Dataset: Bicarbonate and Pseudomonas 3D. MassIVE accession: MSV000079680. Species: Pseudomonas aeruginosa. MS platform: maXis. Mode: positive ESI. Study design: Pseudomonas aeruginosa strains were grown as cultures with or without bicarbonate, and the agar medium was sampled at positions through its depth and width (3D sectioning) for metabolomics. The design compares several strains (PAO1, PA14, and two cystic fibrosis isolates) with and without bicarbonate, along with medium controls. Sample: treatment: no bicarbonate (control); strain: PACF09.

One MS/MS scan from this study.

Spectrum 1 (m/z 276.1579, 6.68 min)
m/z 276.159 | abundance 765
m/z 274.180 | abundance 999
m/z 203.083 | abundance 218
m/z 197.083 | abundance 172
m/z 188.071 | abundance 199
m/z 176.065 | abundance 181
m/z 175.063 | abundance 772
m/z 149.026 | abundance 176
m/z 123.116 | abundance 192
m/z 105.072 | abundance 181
Ion formula probably C16H22NO3+. A better scan would help confirm this. Some main peaks are unassigned, so the spectrum may be mixed.
